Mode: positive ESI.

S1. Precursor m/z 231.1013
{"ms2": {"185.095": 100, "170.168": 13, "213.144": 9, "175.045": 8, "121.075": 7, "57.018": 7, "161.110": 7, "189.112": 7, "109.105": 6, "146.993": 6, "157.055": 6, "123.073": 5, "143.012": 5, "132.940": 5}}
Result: Likely formula C14H14O3 ([M+H]+, ion C14H15O3+). Estimated probability 0.90. Retention time: 10.5 min.
Peak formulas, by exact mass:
185.095: C13H13O+ loss of CH2O2

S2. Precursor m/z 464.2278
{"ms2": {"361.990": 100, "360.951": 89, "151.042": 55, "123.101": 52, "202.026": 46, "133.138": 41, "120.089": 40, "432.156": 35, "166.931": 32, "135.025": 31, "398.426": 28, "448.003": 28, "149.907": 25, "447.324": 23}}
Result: Ion formula probably C24H34NO8+. This ion alone may not settle the call. Some main peaks are unassigned, so the spectrum may be mixed. Retention time: 10.5 min.

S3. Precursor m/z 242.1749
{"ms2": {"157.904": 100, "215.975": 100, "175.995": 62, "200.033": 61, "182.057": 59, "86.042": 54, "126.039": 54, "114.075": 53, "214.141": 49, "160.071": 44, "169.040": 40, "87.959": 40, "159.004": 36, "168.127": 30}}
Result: Ion formula probably C13H24NO3+. Some main peaks are unassigned, so the spectrum may be mixed. Retention time: 10.5 min.

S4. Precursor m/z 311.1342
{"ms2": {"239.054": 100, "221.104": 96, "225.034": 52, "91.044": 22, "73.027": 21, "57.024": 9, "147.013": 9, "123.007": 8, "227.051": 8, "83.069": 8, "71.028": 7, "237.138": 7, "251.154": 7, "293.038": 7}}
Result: Likely siloxane background ion. A better scan would help confirm this. Estimated probability 0.93. Retention time: 10.5 min.

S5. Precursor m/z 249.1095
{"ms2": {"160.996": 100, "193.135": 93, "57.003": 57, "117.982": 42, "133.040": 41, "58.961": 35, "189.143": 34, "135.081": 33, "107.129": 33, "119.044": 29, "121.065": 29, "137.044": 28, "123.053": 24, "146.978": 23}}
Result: Ion formula probably C12H18NaO4+. This ion alone may not settle the call. Some main peaks are unassigned, so the spectrum may be mixed. Retention time: 10.5 min.

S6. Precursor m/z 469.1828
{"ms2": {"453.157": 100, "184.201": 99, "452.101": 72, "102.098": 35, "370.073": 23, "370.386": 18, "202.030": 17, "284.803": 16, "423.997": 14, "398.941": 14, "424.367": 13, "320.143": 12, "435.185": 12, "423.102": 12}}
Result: Ion formula probably C24H30NaO8+. Some main peaks are unassigned, so the spectrum may be mixed. Retention time: 10.5 min.

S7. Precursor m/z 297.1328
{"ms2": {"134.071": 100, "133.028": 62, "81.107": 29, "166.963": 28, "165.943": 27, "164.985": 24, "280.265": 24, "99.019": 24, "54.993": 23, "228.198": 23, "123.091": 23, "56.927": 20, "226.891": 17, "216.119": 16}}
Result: No annotation. Retention time: 10.5 min.

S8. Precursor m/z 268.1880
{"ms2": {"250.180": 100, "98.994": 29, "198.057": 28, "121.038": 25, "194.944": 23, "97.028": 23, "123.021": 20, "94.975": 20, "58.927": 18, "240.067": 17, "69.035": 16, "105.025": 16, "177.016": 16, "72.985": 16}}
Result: Not annotated. Retention time: 10.5 min.

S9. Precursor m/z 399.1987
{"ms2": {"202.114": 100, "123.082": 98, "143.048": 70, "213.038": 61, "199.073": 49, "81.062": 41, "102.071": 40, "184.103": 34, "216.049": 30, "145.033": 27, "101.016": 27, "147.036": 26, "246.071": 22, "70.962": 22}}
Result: Unassigned. Retention time: 10.5 min.

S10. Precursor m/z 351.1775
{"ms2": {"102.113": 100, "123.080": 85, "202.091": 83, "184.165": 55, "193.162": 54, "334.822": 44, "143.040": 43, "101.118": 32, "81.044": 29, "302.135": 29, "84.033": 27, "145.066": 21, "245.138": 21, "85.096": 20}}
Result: Unassigned. Retention time: 10.5 min.

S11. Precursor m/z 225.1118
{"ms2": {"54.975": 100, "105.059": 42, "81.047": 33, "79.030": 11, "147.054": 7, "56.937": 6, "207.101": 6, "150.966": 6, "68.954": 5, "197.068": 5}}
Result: Ion formula probably C12H17O4+. A better scan would help confirm this. Some main peaks are unassigned, so the spectrum may be mixed. Retention time: 10.6 min.

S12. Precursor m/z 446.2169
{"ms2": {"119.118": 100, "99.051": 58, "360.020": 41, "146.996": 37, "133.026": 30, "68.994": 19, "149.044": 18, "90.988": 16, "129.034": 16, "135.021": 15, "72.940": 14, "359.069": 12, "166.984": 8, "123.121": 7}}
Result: Ion formula probably C24H32NO7+. A better scan would help confirm this. Some main peaks are unassigned, so the spectrum may be mixed. Retention time: 10.6 min.

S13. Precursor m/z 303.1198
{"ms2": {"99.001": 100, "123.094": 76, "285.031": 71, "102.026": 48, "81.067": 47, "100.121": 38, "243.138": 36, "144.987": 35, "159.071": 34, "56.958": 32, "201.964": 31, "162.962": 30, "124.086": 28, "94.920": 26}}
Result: No annotation. Retention time: 10.6 min.

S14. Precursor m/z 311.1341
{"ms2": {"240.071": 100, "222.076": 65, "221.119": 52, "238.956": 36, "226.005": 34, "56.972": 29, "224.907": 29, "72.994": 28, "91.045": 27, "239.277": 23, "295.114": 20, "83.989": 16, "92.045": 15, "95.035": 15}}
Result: Likely siloxane background ion. A better scan would help confirm this. Estimated probability 0.93. Retention time: 10.6 min.

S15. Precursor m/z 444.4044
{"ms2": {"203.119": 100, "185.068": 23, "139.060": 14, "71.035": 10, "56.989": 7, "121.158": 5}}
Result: The ion is C26H54NO4+. A better scan would help confirm this. Some main peaks are unassigned, so the spectrum may be mixed. Retention time: 10.6 min.

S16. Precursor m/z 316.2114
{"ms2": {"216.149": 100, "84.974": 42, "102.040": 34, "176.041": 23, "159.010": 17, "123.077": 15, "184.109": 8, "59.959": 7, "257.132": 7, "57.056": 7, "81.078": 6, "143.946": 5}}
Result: The ion is C16H30NO5+. A better scan would help confirm this. Retention time: 10.6 min.

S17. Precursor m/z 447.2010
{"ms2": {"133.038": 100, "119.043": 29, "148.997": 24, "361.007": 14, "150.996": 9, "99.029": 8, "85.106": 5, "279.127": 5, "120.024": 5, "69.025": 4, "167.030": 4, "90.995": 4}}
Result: Ion formula probably C24H31O8+. A better scan would help confirm this. Some main peaks are unassigned, so the spectrum may be mixed. Retention time: 10.6 min.

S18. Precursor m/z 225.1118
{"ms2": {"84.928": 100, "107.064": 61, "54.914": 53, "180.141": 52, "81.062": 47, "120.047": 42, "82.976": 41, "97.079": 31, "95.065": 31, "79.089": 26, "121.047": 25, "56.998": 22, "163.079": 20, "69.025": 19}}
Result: The ion is C12H17O4+. A better scan would help confirm this. Some main peaks are unassigned, so the spectrum may be mixed. Retention time: 10.6 min.

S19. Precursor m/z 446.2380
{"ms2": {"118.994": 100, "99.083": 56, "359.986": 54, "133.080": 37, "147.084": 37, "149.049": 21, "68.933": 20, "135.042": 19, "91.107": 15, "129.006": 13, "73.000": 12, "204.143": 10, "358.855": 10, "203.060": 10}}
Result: Ion formula probably C21H36NO9+. A better scan would help confirm this. Some main peaks are unassigned, so the spectrum may be mixed. Retention time: 10.6 min.

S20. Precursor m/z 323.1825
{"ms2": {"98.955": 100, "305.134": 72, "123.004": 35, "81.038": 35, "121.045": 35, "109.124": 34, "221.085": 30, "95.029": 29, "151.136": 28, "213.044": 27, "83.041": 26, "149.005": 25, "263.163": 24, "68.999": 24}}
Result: No annotation. Retention time: 10.6 min.

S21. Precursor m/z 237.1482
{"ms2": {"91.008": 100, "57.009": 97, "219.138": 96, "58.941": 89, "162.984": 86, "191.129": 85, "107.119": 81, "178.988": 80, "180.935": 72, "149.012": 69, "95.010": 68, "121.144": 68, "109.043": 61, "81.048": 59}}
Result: Ion formula probably C14H21O3+. Some main peaks are unassigned, so the spectrum may be mixed. Retention time: 10.6 min.

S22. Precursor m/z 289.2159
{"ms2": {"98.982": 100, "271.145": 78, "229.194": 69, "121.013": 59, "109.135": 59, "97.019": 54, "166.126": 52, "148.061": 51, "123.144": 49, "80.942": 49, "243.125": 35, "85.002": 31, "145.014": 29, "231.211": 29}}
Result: Ion formula probably C19H29O2+. A better scan would help confirm this. Some main peaks are unassigned, so the spectrum may be mixed. Retention time: 10.6 min.

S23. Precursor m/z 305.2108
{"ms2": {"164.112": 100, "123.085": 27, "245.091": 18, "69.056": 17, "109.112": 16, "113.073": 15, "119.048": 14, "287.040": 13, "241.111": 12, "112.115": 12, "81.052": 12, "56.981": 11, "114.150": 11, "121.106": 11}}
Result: Ion formula probably C19H29O3+. A better scan would help confirm this. Some main peaks are unassigned, so the spectrum may be mixed. Retention time: 10.6 min.

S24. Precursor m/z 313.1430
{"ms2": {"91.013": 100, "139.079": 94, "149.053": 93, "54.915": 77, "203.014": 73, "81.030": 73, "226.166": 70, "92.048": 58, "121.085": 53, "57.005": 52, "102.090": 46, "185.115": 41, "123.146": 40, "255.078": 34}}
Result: Unknown. Retention time: 10.6 min.

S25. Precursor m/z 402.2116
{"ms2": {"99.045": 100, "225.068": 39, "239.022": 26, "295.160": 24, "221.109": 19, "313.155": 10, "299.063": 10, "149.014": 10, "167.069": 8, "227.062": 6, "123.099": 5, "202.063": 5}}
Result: Likely siloxane background ion. A better scan would help confirm this. Estimated probability 0.93. Retention time: 10.6 min.

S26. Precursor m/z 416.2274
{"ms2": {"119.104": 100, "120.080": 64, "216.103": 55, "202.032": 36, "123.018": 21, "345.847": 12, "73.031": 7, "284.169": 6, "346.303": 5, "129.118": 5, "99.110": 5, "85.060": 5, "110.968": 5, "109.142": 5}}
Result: Not annotated. Retention time: 10.6 min.

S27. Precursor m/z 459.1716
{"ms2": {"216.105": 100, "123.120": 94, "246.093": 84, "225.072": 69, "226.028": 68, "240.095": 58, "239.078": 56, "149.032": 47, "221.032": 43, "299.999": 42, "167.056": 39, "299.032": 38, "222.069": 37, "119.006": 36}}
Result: No confident match or formula. Retention time: 10.6 min.

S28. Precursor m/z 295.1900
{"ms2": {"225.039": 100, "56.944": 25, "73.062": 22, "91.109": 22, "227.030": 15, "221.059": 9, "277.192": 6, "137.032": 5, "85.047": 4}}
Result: Likely siloxane background ion. A better scan would help confirm this. Estimated probability 0.93. Retention time: 10.6 min.

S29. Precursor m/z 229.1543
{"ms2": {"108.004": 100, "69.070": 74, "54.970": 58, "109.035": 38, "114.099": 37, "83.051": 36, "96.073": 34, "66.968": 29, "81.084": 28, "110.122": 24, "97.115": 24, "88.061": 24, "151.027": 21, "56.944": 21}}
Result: Ion formula probably C11H21N2O3+. A better scan would help confirm this. Some main peaks are unassigned, so the spectrum may be mixed. Retention time: 10.6 min.

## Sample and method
Organism: Homo sapiens
Instrument: Orbitrap Eclipse
Preparation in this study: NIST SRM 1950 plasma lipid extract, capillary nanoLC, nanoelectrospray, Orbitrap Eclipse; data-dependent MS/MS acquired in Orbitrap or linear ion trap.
Sample: material: plasma (NIST SRM 1950 reference material); method: MS/MS in quadrupole linear ion trap
Study: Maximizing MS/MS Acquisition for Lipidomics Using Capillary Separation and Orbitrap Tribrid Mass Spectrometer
Tags: lipidomics, nanoLC, tribrid instrument
MassIVE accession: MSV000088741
